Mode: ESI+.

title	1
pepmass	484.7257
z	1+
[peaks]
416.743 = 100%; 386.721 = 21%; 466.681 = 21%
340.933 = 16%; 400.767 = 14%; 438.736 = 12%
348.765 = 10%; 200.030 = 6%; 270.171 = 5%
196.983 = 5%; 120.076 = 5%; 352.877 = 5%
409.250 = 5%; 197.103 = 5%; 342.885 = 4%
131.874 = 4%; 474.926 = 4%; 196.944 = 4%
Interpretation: Reads as inorganic or metal-containing ion. Elutes at 0.9 min.

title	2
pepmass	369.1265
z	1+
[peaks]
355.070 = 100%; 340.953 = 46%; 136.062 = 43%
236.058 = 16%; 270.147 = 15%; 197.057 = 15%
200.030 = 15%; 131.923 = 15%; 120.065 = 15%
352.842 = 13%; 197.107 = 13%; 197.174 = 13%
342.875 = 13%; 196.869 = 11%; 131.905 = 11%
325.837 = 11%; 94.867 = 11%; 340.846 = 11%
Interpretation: No formula scored well. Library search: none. Elutes at 1.3 min.

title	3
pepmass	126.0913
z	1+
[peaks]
84.080 = 100% "C5H10N+ (C2H2O lost)"; 98.060 = 31% "C5H8NO+ (C2H4 lost)"; 84.044 = 21% "C4H6NO+ (C3H6 lost)"
109.076 = 12%; 108.044 = 12%; 70.916 = 9%
70.928 = 9%; 70.919 = 8%; 108.011 = 6%
70.951 = 6%; 70.932 = 6%; 70.902 = 5%
70.898 = 5%; 70.963 = 5%; 98.096 = 5% "C6H12N+ (CO lost)"
70.981 = 5%; 70.940 = 4%; 70.991 = 4%
Interpretation: Best ion formula, uncertain: C7H12NO+. This scan alone may not settle the call. Elutes at 1.0 min.

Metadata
Organism or sample type: Homo sapiens
Instrument: LTQ Orbitrap
Material: urine
Treatment: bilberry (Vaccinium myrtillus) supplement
Method: positive ionization, DDA, LTQ Orbitrap
Time: 120 min
Study: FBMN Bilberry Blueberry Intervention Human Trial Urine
